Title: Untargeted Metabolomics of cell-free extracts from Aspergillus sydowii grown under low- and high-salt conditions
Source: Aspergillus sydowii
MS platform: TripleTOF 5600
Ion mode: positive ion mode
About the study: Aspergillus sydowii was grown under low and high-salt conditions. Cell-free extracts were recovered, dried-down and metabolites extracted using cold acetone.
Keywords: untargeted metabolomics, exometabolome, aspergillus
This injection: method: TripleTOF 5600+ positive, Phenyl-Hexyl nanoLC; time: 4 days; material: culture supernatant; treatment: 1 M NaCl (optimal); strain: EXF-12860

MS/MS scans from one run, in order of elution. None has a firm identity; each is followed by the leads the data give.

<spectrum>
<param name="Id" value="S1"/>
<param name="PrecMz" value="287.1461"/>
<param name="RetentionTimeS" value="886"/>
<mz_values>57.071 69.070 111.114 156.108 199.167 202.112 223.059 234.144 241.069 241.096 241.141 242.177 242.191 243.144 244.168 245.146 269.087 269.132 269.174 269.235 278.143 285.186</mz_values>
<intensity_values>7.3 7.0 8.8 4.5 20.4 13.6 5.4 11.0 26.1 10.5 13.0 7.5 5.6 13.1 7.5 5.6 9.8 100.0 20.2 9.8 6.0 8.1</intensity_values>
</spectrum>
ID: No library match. Formula: undetermined. Precursor loses CH2O2 to 241.141. Fragments with one fitting formula: 69.070 C5H9+, 57.071 C4H9+.

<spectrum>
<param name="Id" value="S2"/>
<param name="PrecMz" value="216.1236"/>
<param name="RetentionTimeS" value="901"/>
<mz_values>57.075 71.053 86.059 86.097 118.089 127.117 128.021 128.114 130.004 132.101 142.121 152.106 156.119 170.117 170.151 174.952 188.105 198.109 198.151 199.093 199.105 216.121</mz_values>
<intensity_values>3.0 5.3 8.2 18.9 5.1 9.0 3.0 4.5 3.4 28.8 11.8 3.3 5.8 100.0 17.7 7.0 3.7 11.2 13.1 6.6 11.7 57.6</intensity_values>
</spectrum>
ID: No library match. Candidate ion formulas, none certain: C10H18NO4+ (score 0.70, explains 36%). If right, neutral C10H17NO4, [M+H]+. Under C10H18NO4+: fragments: 170.117 C9H16NO2+, 132.101 C6H14NO2+, 86.097 C5H12N+. Precursor loses CH2O2 to 170.117.

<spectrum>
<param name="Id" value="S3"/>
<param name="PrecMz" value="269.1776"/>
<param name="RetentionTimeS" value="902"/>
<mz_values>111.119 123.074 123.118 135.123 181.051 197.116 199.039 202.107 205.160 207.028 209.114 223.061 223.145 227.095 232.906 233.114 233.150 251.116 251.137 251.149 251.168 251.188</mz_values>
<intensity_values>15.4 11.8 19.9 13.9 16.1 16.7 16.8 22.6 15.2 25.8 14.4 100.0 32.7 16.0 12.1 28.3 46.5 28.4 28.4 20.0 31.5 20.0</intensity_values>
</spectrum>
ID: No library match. Formula: undetermined. Precursor loses H2O to 251.168, CH2O2 + H2O to 205.160. Fragments with one fitting formula: 123.118 C9H15+.

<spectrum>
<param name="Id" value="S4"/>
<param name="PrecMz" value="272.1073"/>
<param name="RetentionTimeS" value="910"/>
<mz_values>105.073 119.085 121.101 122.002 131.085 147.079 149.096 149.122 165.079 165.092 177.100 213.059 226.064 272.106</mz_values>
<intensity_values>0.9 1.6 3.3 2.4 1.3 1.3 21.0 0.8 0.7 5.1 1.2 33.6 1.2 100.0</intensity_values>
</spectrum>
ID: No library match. Candidate ion formulas, none certain: C11H18N3O3S+ (score 0.14, explains 92%).

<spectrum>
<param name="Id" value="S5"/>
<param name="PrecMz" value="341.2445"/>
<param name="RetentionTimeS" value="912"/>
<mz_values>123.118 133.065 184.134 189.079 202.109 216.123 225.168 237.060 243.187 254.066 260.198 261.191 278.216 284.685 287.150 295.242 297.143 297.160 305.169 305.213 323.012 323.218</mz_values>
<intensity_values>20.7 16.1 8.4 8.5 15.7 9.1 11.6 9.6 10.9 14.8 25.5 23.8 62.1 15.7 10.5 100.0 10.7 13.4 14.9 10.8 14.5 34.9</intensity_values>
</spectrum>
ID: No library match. Formula: undetermined. Fragments with one fitting formula: 123.118 C9H15+.

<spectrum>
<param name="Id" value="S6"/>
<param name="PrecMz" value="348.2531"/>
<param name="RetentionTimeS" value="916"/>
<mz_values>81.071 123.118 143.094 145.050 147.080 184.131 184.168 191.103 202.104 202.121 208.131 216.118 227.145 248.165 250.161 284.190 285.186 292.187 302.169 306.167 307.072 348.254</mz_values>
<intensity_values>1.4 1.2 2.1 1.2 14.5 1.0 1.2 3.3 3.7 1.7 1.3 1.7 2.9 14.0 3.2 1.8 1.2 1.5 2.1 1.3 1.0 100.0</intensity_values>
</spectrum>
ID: Best ion formula, uncertain: C21H34NO3+. Estimated probability 0.83.
Peak assignments: 81.071 C6H9+; 123.118 C9H15+; 147.080 C10H11O+; 248.165 C15H22NO2+; 250.161 C18H20N+ loss of C3H14O3; 285.186 C19H25O2+ loss of C2H9NO; 348.254 C21H34NO3+ precursor

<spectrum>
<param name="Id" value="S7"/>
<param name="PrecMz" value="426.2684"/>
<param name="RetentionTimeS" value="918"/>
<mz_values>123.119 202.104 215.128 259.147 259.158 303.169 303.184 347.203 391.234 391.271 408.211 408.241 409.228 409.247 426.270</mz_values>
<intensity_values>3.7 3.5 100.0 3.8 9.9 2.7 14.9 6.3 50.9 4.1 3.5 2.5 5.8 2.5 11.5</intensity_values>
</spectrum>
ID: C19H40NO9+; most likely C19H36O9 as [M+NH4]+. No structure assigned. A better scan would help confirm this. Estimated probability 0.91.
Peak assignments: 215.128 C11H19O4+; 391.234 C19H35O8+ loss of H2O + NH3; 426.270 C19H40NO9+ precursor
Candidates for C19H36O9 [M+NH4]+, with the chance of each: 0.17 O=C(O)CCCCCCCC(=O)OCCOCCOCCOCCOCCO (in silico); 0.83 not listed

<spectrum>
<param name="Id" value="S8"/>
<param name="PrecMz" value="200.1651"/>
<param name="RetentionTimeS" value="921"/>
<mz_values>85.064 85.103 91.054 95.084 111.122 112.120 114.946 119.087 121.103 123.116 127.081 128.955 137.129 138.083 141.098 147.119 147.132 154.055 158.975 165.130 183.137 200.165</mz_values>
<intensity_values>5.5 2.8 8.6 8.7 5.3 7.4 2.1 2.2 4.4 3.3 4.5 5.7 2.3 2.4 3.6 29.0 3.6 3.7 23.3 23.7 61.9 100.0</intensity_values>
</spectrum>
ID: Best ion formula, uncertain: C11H22NO2+. Another ion of the same compound would help confirm this.

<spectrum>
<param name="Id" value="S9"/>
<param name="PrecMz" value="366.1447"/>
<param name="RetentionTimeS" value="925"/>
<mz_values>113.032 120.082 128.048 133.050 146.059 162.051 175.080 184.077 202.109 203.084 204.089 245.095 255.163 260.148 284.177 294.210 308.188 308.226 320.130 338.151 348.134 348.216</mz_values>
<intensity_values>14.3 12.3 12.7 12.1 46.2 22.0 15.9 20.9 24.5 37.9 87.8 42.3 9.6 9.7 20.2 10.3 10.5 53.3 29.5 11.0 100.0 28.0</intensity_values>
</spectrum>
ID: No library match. Formula: undetermined. Precursor loses H2O to 348.134, CO to 338.151. Fragments with one fitting formula: 120.082 C8H10N+.

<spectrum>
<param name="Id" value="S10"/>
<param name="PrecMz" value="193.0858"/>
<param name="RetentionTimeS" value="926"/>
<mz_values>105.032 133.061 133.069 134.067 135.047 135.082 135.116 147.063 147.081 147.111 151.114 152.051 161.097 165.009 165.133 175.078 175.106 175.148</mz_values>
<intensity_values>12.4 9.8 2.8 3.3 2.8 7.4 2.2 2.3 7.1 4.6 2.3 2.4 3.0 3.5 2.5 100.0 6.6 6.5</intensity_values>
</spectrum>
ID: C11H13O3+; most likely C11H12O3 as [M+H]+. No structure assigned.

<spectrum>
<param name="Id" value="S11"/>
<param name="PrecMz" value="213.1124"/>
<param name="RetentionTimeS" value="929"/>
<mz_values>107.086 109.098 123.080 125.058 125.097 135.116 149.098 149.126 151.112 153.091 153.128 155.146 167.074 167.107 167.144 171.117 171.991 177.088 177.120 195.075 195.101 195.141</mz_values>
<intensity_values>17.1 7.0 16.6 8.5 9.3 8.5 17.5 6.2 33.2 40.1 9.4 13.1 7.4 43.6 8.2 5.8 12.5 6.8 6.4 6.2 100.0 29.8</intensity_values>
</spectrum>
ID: C11H17O4+; most likely C11H16O4 as [M+H]+. No structure assigned. Estimated probability 0.77.
Peak assignments: 107.086 C8H11+; 123.080 C8H11O+ loss of C3H6O3; 125.097 C8H13O+ loss of C3H4O3; 135.116 C10H15+ loss of CH2O4; 151.112 C10H15O+ loss of CH2O3; 153.091 C9H13O2+ loss of C2H4O2; 167.107 C10H15O2+ loss of CH2O2; 195.101 C11H15O3+ loss of H2O

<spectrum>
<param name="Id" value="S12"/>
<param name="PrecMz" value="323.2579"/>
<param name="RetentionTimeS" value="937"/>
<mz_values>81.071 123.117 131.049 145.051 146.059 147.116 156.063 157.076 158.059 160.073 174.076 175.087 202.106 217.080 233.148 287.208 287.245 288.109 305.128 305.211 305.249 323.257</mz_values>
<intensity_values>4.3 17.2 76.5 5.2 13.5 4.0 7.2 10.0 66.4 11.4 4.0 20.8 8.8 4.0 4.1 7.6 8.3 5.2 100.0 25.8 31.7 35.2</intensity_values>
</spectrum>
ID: Best ion formula, uncertain: C20H35O3+. This spectrum alone may not be enough to confirm it.

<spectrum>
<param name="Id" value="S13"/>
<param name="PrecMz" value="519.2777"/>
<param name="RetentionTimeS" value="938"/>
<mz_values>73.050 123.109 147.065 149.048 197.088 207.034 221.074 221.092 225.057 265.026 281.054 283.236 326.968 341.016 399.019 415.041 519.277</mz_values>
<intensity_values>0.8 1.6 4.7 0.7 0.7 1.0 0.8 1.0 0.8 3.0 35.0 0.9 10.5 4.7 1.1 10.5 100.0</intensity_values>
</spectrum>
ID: Composition C23H44NaO11+; not identified further. Another ion of the same compound would help confirm this.

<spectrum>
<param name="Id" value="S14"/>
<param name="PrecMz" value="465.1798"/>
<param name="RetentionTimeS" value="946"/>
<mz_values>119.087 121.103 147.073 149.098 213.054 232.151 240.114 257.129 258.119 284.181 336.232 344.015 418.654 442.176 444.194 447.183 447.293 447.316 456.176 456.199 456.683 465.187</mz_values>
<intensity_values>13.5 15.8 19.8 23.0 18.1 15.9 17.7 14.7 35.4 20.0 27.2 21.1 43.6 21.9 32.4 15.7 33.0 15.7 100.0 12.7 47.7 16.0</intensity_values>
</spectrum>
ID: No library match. Formula: undetermined. Fragments with one fitting formula: 149.098 C10H13O+, 119.087 C9H11+.

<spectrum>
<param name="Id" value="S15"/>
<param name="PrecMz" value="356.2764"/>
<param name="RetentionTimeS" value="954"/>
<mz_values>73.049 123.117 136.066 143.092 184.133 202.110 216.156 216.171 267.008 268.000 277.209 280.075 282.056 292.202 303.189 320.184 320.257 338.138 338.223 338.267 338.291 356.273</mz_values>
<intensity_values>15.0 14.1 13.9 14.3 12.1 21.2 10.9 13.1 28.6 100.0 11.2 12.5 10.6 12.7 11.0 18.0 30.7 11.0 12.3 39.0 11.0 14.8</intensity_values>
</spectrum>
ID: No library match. Formula: undetermined. Precursor loses H2O to 338.267, 2 H2O to 320.257. Fragments with one fitting formula: 143.092 C5H11N4O+, 123.117 C9H15+.

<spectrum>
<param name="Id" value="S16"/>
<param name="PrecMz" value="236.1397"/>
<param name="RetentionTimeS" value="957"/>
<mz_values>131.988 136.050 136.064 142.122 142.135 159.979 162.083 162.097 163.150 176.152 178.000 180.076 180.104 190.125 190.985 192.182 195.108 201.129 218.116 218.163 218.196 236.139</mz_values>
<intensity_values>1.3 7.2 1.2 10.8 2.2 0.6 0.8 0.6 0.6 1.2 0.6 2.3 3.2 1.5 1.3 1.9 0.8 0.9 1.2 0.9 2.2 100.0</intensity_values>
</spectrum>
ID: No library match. Candidate ion formulas, none certain: C12H18N3O2+ (score 0.16, explains 45%). Precursor loses C4H8 to 180.076.

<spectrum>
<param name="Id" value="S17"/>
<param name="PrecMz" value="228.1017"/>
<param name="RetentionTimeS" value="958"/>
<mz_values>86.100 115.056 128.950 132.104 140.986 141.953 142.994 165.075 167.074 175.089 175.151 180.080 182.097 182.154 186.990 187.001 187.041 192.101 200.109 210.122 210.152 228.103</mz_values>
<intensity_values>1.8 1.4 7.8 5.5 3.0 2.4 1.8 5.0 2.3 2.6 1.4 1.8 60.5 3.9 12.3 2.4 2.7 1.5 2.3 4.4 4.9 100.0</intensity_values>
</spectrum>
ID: C14H14NO2+; most likely C14H13NO2 as [M+H]+. No structure assigned. Estimated probability 0.82.
Peak assignments: 182.097 C13H12N+ loss of CH2O2; 228.103 C14H14NO2+ precursor

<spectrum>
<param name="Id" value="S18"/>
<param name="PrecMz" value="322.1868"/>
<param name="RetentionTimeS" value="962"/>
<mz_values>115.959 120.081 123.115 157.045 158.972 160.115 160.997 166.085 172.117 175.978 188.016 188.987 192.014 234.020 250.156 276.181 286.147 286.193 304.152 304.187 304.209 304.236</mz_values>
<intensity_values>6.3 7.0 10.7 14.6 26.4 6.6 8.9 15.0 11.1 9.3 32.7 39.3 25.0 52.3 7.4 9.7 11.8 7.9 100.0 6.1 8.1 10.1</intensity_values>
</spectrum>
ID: Best ion formula, uncertain: C14H28NO7+. This spectrum alone may not be enough to confirm it.

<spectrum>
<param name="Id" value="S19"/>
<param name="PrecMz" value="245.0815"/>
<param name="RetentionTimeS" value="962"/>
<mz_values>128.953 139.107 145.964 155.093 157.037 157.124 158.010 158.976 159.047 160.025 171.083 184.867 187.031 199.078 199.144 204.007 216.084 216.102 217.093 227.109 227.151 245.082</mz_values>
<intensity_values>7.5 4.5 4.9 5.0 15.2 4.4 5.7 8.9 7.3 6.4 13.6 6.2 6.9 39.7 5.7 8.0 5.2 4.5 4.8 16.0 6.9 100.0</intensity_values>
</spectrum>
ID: Best ion formula, uncertain: C14H13O4+.

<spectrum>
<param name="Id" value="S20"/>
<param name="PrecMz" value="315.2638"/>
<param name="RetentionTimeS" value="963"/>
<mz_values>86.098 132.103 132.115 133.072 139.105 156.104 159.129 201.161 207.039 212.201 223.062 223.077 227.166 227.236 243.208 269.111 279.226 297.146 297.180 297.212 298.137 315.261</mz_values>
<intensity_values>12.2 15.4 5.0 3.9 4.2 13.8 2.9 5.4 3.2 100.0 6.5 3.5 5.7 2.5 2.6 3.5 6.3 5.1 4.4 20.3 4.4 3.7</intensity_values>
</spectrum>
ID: C17H35N2O3+; most likely C17H34N2O3 as [M+H]+. No structure assigned. Estimated probability 0.80.
Peak assignments: 132.103 C6H14NO2+; 201.161 C10H21N2O2+; 212.201 C13H26NO+; 227.166 C13H23O3+ loss of C4H12N2; 315.261 C17H35N2O3+ precursor
Candidates, with the chance of each: 0.30 2-[3-(decanoylamino)propyl-dimethylazaniumyl]acetate, CCCCCCCCCC(=O)NCCC[N+](C)(C)CC(=O)[O-] as [M+H]+; 0.17 carboxymethyl-[3-(decanoylamino)propyl]-dimethylazanium, CCCCCCCCCC(=O)NCCC[N+](C)(C)CC(=O)O as [M]+; 0.53 not listed

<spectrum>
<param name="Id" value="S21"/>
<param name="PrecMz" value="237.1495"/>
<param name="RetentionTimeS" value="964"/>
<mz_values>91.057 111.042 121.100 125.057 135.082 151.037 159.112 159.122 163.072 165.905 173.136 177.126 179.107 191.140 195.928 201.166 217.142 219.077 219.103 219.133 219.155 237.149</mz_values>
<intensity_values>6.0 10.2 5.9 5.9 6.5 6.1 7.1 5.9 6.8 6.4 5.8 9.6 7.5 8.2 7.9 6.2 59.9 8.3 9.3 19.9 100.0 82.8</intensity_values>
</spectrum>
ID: Best ion formula, uncertain: C14H21O3+. Another ion of the same compound would help confirm this. Much of the strong signal is not assigned to this ion.

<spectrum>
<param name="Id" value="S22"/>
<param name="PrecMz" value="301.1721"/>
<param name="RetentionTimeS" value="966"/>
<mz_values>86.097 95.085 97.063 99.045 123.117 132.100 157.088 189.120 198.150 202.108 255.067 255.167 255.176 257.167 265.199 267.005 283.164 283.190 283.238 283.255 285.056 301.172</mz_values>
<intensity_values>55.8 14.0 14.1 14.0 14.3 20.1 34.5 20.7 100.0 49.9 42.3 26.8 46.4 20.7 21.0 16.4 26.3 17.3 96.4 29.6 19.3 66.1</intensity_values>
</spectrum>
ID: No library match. Formula: undetermined. Precursor loses CH2O2 to 255.167. Fragments with one fitting formula: 95.085 C7H11+, 86.097 C5H12N+. Possible markers: 86.097 (leucine or isoleucine immonium).
